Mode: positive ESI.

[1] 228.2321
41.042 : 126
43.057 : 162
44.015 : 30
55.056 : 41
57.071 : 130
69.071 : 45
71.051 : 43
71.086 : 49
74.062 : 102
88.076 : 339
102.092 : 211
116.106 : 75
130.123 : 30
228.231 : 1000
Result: Likely Tetradecanamide, CCCCCCCCCCCCCC(N)=O or a close isomer (C14H29NO, [M+H]+). RT 8.0 min.
Fragment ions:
57.071: C4H9+
69.071: C5H9+
71.086: C5H11+
74.062: C3H8NO+
88.076: C4H10NO+
102.092: C5H12NO+
116.106: C6H14NO+
130.123: C7H16NO+ (C7H14 lost)
228.231: C14H30NO+ (precursor)
Structure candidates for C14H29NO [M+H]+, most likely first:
Tetradecanamide, CCCCCCCCCCCCCC(N)=O 0.89
not listed 0.11

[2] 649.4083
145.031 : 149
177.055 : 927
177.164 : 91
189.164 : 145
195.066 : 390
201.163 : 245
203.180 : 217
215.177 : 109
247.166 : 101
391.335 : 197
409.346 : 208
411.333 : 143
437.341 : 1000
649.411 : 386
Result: [M+H]+ of C40H56O7; a weak lead is Eucalyptolic acid, COc1cc(C=CC(=O)OC2C(O)CC3(C)C(CCC4(C)C3CC=C3C5CC(C)(C)CCC5(C(=O)O)CCC34C)C2(C)C)ccc1O or something close to it. RT 7.9 min.
Fragment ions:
177.055: C10H9O3+
177.164: C13H21+
189.164: C14H21+
195.066: C10H11O4+
201.163: C15H21+
203.180: C15H23+
391.335: C29H43+
409.346: C29H45O+
437.341: C30H45O2+
649.411: C40H57O7+ (precursor)

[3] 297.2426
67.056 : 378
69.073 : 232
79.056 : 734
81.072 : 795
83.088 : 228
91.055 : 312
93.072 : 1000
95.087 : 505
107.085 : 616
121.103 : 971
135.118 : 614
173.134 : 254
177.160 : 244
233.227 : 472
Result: C18H33O3+; most likely C18H32O3 as [M+H]+. No structure assigned. RT 8.0 min.
Fragment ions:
79.056: C6H7+
91.055: C7H7+
95.087: C7H11+
107.085: C8H11+
121.103: C9H13+
135.118: C10H15+
233.227: C17H29+ (CH2O2 + H2O lost)

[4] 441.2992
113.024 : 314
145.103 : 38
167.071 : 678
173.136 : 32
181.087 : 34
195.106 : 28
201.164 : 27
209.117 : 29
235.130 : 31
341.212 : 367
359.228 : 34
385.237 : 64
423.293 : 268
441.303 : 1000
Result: [M+H]+ of C28H40O4; a weak lead is C=C1CCC2C3(C)CC(C=C(C)C)OC3CCC2(C)C1Cc1c(OC)oc(C)c(C)c1=O or something close to it. RT 8.0 min.
Fragment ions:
113.024: C5H5O3+
167.071: C9H11O3+
181.087: C10H13O3+
209.117: C12H17O3+
341.212: C22H29O3+
385.237: C24H33O4+ (C4H8 lost)
423.293: C28H39O3+ (H2O lost)
441.303: C28H41O4+ (precursor)
Structure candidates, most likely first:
C=C1CCC2C3(C)CC(C=C(C)C)OC3CCC2(C)C1Cc1c(OC)oc(C)c(C)c1=O as [M+H]+ 0.34
C=C1CCC2C(C)(CC(O)C=C(C)C)C(O)CCC2(C)C1Cc1c(OC)oc(C)c(C)c1=O as [M+H-H2O]+ 0.12
C=C1CCC2C3(C)CC(C=C(C)C)OC3CCC2(C)C1Cc1c(OC)c(C)c(C)oc1=O as [M+H]+ 0.06
C=C(C)CC1CC2C(CCC3(C)C(Cc4c(OC)oc(C)c(C)c4=O)C(=C)CCC23C)O1 as [M+H]+ 0.04
not listed 0.44

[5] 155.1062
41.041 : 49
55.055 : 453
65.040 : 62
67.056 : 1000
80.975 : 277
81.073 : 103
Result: Tentative composition C9H15O2+. Another ion of the same compound would help confirm this. Much of the strong signal is not assigned to this ion. RT 8.0 min.

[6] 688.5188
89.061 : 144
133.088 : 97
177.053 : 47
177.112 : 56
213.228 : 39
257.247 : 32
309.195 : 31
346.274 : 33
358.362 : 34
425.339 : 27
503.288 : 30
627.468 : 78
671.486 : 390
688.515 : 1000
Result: Tentative composition C34H74NO12+. RT 7.9 min.
Fragment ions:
89.061: C4H9O2+
177.053: C10H9O3+
177.112: C8H17O4+
257.247: C16H33O2+
346.274: C22H36NO2+
627.468: C32H67O11+ (C2H7NO lost)
688.515: C34H74NO12+ (precursor)

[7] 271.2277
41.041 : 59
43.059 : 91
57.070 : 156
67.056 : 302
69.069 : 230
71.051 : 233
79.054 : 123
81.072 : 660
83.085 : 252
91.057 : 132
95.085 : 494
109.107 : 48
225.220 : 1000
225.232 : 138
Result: [M+H]+ of C16H30O3; a weak lead is 5-Oxohexadecanoic acid, CCCCCCCCCCCC(=O)CCCC(=O)O or something close to it. RT 7.9 min.
Fragment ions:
57.070: C4H9+
67.056: C5H7+
69.069: C5H9+
79.054: C6H7+
83.085: C6H11+
95.085: C7H11+
225.220: C15H29O+ (CH2O2 lost)
Structure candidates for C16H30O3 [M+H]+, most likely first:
5-Oxohexadecanoic acid, CCCCCCCCCCCC(=O)CCCC(=O)O 0.50
not listed 0.50

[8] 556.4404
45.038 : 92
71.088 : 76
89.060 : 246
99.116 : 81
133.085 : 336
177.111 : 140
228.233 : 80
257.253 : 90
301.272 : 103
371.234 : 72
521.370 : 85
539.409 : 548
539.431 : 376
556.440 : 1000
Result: C28H62NO9+; most likely C28H58O9 as [M+NH4]+. No structure assigned. RT 8.0 min.

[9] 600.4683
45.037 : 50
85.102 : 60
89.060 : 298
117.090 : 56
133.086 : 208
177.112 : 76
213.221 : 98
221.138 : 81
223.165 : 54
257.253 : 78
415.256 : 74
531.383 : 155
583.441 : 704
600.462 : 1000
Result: Likely Polidocanol, CCCCCCCCCCCCOCCOCCOCCOCCOCCOCCOCCOCCOCCO or a close isomer (C30H62O10, [M+NH4]+). RT 7.9 min.
Fragment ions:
85.102: C6H13+
89.060: C4H9O2+
117.090: C6H13O2+
133.086: C6H13O3+
177.112: C8H17O4+
213.221: C14H29O+
221.138: C10H21O5+
415.256: C18H39O10+
583.441: C30H63O10+ (NH3 lost)
600.462: C30H66NO10+ (precursor)
Structure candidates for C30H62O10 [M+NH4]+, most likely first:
Polidocanol, CCCCCCCCCCCCOCCOCCOCCOCCOCCOCCOCCOCCOCCO 0.78
not listed 0.22

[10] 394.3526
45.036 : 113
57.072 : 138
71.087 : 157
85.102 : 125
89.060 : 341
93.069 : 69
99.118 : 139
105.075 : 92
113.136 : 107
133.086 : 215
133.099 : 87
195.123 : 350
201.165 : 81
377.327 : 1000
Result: C21H48NO5+; most likely C21H44O5 as [M+NH4]+. No structure assigned. RT 8.0 min.
Fragment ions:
71.087: C5H11+
85.102: C6H13+
93.069: C7H9+
99.118: C7H15+
195.123: C8H19O5+
201.165: C15H21+
377.327: C21H45O5+ (NH3 lost)
Structure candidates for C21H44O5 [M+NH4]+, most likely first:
2-[2-[2-(2-tridecoxyethoxy)ethoxy]ethoxy]ethanol, CCCCCCCCCCCCCOCCOCCOCCOCCO 0.38
2-[2-[2-[2-(11-methyldodecoxy)ethoxy]ethoxy]ethoxy]ethanol, CC(C)CCCCCCCCCCOCCOCCOCCOCCO 0.09
not listed 0.53

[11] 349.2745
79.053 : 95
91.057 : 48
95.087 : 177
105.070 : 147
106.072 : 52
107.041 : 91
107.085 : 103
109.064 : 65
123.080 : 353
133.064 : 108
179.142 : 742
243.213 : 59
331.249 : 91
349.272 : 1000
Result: Tentative composition C22H37O3+. RT 7.8 min.
Fragment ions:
79.053: C6H7+
95.087: C7H11+
105.070: C8H9+
107.085: C8H11+
109.064: C7H9O+
123.080: C8H11O+
133.064: C9H9O+
179.142: C12H19O+
243.213: C18H27+
349.272: C22H37O3+ (precursor)
Structure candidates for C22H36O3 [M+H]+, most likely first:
CC(=O)OC1(C(C)C)C=CC(C)CCC2OC2(C)CCC=C(C)CC1 0.11
CCC(O)(C=CCC(C)C1=CCC2C(OC(C)=O)CCCC12C)CC 0.04
not listed 0.85

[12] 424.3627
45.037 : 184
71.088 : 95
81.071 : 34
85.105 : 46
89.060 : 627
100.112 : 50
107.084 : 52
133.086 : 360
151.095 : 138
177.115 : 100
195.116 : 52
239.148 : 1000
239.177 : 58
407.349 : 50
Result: [M+NH4]+ of C22H46O6; a weak lead is Laureth-5, CCCCCCCCCCCCOCCOCCOCCOCCOCCO or something close to it. Class: Organooxygen compounds. RT 8.0 min.
Fragment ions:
239.148: C10H23O6+
Structure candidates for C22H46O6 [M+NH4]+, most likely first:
Laureth-5, CCCCCCCCCCCCOCCOCCOCCOCCOCCO 0.67
CCCCCCCCCCC(C)OCCOCCOCCOCCOCCO 0.06
not listed 0.27

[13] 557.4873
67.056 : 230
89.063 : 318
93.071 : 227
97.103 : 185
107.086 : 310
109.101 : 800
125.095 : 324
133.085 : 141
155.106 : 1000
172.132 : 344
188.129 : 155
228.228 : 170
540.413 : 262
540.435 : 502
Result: Tentative composition C32H65N2O5+. RT 8.0 min.
Fragment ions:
67.056: C5H7+
93.071: C7H9+
107.086: C8H11+
109.101: C8H13+
125.095: C8H13O+
155.106: C9H15O2+
172.132: C9H18NO2+
188.129: C9H18NO3+

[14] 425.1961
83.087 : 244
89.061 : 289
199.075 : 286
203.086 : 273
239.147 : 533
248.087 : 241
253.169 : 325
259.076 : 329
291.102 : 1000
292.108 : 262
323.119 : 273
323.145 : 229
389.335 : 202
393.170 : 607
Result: Tentative composition C25H29O6+. A better scan would help confirm this. RT 8.0 min.
Fragment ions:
83.087: C6H11+
199.075: C13H11O2+
203.086: C16H11+
291.102: C19H15O3+
323.145: C24H19O+
393.170: C24H25O5+ (CH4O lost)

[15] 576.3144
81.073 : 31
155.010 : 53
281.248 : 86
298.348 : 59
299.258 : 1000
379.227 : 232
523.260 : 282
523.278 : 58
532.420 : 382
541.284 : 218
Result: A weak lead: LPI 15:0, C24H47O12P, [M+NH4]+. RT 7.9 min.
Fragment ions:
155.010: C3H8O5P+
281.248: C18H33O2+
298.348: C20H44N+
299.258: C18H35O3+
379.227: C18H36O6P+

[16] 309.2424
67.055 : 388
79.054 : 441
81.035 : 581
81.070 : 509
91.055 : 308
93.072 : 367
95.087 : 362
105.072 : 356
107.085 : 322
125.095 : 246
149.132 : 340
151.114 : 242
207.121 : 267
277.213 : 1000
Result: Ion formula C19H33O3+; adduct and structure open. RT 7.9 min.

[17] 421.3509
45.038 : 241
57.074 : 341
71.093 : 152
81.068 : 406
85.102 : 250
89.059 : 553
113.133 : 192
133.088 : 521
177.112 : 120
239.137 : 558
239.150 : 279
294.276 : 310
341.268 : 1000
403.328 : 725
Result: By mass alone: 113.133 C8H17+, 89.059 C4H9O2+, 85.102 C6H13+. Often a marker: 89.059 (polyethylene glycol unit); isomers are possible. No confident formula. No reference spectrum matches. RT 8.0 min.

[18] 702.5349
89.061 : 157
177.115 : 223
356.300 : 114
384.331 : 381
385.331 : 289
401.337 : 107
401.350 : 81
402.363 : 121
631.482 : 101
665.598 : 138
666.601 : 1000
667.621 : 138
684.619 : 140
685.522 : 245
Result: By mass alone: 89.061 C4H9O2+. Often a marker: 89.061 (polyethylene glycol unit); isomers are possible. No confident formula. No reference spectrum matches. RT 7.8 min.

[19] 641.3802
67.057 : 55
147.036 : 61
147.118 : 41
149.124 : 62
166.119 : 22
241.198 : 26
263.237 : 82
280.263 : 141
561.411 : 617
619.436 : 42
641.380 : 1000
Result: Tentative composition C39H54NaO6+. Another ion of the same compound would help confirm this. RT 7.9 min.

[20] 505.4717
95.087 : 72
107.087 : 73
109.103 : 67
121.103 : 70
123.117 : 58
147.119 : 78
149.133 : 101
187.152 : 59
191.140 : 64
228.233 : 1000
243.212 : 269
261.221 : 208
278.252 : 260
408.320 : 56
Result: Tentative composition C32H61N2O2+. RT 8.0 min.
Fragment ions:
95.087: C7H11+
107.087: C8H11+
123.117: C9H15+
147.119: C11H15+
149.133: C11H17+
228.233: C14H30NO+
243.212: C18H27+
261.221: C18H29O+
Structure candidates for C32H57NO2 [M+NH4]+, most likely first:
CCC=CCC=CCC=CCCCCCCCC(=O)NC(=O)CCCCCCCCCCCCC (in silico) 0.20
not listed 0.80

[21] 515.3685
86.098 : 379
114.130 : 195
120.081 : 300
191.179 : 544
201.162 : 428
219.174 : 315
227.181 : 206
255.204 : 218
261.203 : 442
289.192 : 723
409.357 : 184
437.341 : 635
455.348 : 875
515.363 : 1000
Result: Losses from the precursor: C2H4O2 to 455.348. By mass alone: 86.098 C5H12N+. Often a marker: 86.098 (leucine or isoleucine immonium); isomers are possible. No confident formula. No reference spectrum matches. RT 7.9 min.

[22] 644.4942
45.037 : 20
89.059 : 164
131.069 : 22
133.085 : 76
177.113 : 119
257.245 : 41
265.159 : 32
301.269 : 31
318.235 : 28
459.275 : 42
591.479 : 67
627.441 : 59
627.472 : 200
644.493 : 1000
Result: [M+NH4]+ of C32H66O11; a weak lead is CCCCCCCCCCCCOCCOCCOCCOCCOCCOCCOCCOCCOCCOCCO or something close to it. RT 7.9 min.
Fragment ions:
89.059: C4H9O2+
131.069: C6H11O3+
133.085: C6H13O3+
177.113: C8H17O4+
257.245: C16H33O2+
265.159: C19H21O+
627.472: C32H67O11+ (NH3 lost)
644.493: C32H70NO11+ (precursor)
Structure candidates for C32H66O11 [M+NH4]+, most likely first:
CCCCCCCCCCCCOCCOCCOCCOCCOCCOCCOCCOCCOCCOCCO 0.66
not listed 0.34

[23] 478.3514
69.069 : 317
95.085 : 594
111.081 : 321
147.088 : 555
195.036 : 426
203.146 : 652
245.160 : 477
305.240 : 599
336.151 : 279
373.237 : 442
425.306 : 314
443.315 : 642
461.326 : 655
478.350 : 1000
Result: Losses from the precursor: NH3 to 461.326, H2O + NH3 to 443.315. By mass alone: 69.069 C5H9+. No confident formula. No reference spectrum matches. RT 8.0 min.

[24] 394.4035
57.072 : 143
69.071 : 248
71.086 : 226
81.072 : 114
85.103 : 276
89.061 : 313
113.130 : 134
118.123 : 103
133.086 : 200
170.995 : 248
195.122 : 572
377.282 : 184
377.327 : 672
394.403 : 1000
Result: By mass alone: 118.123 C6H16NO+, 89.061 C4H9O2+, 71.086 C5H11+, 69.071 C5H9+, 57.072 C4H9+. Often a marker: 89.061 (polyethylene glycol unit); isomers are possible. No confident formula. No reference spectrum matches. RT 7.9 min.

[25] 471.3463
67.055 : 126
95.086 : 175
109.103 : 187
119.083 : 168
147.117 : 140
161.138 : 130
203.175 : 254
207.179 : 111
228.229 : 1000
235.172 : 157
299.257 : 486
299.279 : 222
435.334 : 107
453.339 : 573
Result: Ion formula C30H47O4+; adduct and structure open. RT 8.0 min.
Fragment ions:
67.055: C5H7+
95.086: C7H11+
109.103: C8H13+
147.117: C11H15+
235.172: C15H23O2+
299.257: C18H35O3+
453.339: C30H45O3+ (H2O lost)

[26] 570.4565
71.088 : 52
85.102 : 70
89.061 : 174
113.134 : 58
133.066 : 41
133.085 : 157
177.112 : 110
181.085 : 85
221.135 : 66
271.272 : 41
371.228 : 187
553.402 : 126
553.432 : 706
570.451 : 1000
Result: Losses from the precursor: NH3 to 553.432. By mass alone: 113.134 C8H17+, 89.061 C4H9O2+, 85.102 C6H13+. Often a marker: 89.061 (polyethylene glycol unit); isomers are possible. No confident formula. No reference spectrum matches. RT 7.9 min.

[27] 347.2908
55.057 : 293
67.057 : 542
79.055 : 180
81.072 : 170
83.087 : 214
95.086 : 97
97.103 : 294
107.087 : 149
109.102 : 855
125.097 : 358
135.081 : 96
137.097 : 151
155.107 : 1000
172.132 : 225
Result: Tentative composition C18H39N2O4+. RT 8.0 min.
Fragment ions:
79.055: C6H7+
83.087: C6H11+
95.086: C7H11+
97.103: C7H13+
107.087: C8H11+
109.102: C8H13+
125.097: C8H13O+
135.081: C9H11O+
137.097: C9H13O+
155.107: C9H15O2+
172.132: C9H18NO2+

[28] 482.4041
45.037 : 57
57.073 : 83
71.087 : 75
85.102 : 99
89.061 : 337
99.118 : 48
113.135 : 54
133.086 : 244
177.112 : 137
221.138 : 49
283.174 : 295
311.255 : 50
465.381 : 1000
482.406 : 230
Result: C25H56NO7+; most likely C25H52O7 as [M+NH4]+. No structure assigned. Class: Organooxygen compounds. RT 7.9 min.
Fragment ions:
71.087: C5H11+
85.102: C6H13+
99.118: C7H15+
283.174: C12H27O7+
465.381: C25H53O7+ (NH3 lost)
482.406: C25H56NO7+ (precursor)
Structure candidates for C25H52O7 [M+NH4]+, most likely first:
CCCCCCCCCCCCCOCCOCCOCCOCCOCCOCCO 0.33
CC(C)CCCCCCCCCCOCCOCCOCCOCCOCCOCCO 0.15
not listed 0.52

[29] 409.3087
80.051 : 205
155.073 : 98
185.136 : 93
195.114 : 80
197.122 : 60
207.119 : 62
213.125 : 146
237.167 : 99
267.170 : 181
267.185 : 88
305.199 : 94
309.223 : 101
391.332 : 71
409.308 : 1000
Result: Tentative composition C28H41O2+. A better scan would help confirm this. RT 7.9 min.

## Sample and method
Source given for the study: unidentified soil organisms
MS platform: TripleTOF 5600
Method: positive mode, TripleTOF 5600
Material: soil
Study: Nitrogen deposition soil samples
Repository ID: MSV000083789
